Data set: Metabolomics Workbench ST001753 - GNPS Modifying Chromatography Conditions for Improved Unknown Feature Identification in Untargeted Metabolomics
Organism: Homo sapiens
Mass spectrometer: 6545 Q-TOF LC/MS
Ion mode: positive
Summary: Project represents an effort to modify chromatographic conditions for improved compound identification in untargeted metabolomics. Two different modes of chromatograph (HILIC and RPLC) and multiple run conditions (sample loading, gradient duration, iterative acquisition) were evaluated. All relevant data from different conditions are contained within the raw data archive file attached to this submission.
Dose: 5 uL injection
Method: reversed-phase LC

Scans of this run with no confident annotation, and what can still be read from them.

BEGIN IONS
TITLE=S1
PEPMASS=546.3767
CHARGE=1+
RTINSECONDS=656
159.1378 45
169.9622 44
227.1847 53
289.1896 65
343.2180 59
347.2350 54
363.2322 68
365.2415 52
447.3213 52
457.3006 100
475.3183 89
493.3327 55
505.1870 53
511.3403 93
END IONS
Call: Losses from the precursor: H2O + NH3 to 511.3403.

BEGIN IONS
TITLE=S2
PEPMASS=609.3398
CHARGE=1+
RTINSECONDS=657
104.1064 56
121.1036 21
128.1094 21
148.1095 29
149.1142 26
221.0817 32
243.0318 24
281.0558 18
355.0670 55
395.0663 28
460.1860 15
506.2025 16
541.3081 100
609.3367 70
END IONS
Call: Ion formula probably C34H50NaO8+. Another ion of the same compound would help confirm this. Some main peaks are unassigned, so the spectrum may be mixed.

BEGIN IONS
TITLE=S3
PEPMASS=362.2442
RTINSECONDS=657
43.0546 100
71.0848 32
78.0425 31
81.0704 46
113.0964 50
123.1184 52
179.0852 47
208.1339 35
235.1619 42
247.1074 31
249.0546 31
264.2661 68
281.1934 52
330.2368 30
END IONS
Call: Losses from the precursor: H3PO4 to 264.2661. By mass alone: 81.0704 C6H9+, 71.0848 C5H11+, 43.0546 C3H7+.

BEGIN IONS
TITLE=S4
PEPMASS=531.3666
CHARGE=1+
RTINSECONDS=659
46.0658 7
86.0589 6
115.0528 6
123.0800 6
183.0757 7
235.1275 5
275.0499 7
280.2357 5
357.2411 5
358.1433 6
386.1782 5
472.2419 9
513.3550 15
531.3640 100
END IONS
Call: Losses from the precursor: H2O to 513.3550. By mass alone: 86.0589 C4H8NO+, 46.0658 C2H8N+.

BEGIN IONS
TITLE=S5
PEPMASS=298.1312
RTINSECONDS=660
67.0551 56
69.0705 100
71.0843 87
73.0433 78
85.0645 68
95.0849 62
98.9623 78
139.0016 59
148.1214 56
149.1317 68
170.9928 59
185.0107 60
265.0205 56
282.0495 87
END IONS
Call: By mass alone: 149.1317 C11H17+, 95.0849 C7H11+, 71.0843 C5H11+, 69.0705 C5H9+, 67.0551 C5H7+.

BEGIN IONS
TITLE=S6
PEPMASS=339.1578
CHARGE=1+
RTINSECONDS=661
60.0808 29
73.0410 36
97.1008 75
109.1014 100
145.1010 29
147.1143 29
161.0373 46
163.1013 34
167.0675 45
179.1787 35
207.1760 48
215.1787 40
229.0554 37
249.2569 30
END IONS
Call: By mass alone: 145.1010 C11H13+, 109.1014 C8H13+, 97.1008 C7H13+, 60.0808 C3H10N+.

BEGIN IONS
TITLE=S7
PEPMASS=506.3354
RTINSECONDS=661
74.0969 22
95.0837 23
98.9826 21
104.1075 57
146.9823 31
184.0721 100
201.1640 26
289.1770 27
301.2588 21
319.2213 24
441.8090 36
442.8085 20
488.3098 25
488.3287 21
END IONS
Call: By mass alone: 104.1075 C5H14NO+, 74.0969 C4H12N+. Possible markers: 104.1075 (choline).

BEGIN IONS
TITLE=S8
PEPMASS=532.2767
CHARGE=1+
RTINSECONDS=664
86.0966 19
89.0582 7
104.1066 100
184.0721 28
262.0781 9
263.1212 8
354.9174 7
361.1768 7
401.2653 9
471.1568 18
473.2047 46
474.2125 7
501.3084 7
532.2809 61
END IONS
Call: Losses from the precursor: C3H9N to 473.2047. By mass alone: 104.1066 C5H14NO+, 86.0966 C5H12N+. Possible markers: 104.1066 (choline).

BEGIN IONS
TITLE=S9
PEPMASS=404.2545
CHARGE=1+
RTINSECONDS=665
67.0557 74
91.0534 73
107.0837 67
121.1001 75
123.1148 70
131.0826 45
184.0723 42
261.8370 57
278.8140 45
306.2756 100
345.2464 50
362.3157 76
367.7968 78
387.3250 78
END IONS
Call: Ion formula probably C18H40NNaO5P+. Another ion of the same compound would help confirm this.

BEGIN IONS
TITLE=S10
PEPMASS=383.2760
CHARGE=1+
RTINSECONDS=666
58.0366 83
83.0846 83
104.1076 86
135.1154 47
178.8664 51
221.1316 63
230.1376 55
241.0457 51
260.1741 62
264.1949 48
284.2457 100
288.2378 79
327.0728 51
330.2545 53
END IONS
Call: By mass alone: 104.1076 C5H14NO+, 83.0846 C6H11+. Possible markers: 104.1076 (choline).

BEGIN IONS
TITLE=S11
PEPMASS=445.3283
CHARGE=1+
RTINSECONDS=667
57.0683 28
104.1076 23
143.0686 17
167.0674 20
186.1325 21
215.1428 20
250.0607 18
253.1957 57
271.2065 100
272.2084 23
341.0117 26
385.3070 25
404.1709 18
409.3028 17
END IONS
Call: Losses from the precursor: C2H4O2 to 385.3070. By mass alone: 104.1076 C5H14NO+. Possible markers: 104.1076 (choline).

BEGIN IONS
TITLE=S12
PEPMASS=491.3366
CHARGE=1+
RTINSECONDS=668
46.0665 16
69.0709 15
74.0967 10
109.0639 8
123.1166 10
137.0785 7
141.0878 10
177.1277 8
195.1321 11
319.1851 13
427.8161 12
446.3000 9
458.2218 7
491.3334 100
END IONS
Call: By mass alone: 123.1166 C9H15+, 74.0967 C4H12N+, 69.0709 C5H9+.

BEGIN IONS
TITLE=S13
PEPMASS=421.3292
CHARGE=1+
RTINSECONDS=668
95.0493 9 C6H7O+
111.1154 10
151.1150 9
213.1137 9
277.2146 11 C18H29O2+
287.2346 20 C20H31O+
318.2753 19
357.3114 12
363.3383 11
375.3209 14
385.3095 51 C26H41O2+ loss of 2 H2O
403.3200 100 C26H43O3+ loss of H2O
404.3167 23
421.3289 34 C26H45O4+ precursor
END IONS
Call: Ion formula probably C26H45O4+. Confidence 0.66.
Chance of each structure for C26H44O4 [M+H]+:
- Obeticholic acid, CCC1C(O)C2C3CCC(C(C)CCC(=O)O)C3(C)CCC2C2(C)CCC(O)CC12, p=9%
- CC(C)CCCC(C)C1CCC2C3CC(C(=O)O)C(C)(CCC(=O)O)C3CCC12C, p=4%
- other, p=87%

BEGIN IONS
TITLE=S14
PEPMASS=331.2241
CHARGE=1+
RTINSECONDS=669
69.0694 90 C5H9+
81.0694 65 C6H9+
91.0526 53
95.0834 57
105.0698 96 C8H9+
121.1016 49 C9H13+
131.0828 49
147.1127 50
149.0225 69
161.1321 59 C12H17+
163.1094 56 C9H16NaO+
201.1567 45
233.1881 44
331.2248 100 C19H32NaO3+ precursor
END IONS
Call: Ion formula probably C19H32NaO3+. Another ion of the same compound would help confirm this. Confidence 0.76.

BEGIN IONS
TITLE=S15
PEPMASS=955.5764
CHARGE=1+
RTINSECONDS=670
62.0603 9 C2H8NO+
104.1043 14
439.2227 8
454.3053 8
478.2951 100
485.1822 5
504.2981 14
505.3007 6
516.2928 5
626.2007 6
714.4691 7 C38H69NO9P+
830.8148 6
902.7718 8
953.8765 5
END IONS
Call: A weak lead: LPE 18:2, C23H44NO7P, [2M+H]+. Another ion of the same compound would help confirm this. Confidence 0.53.
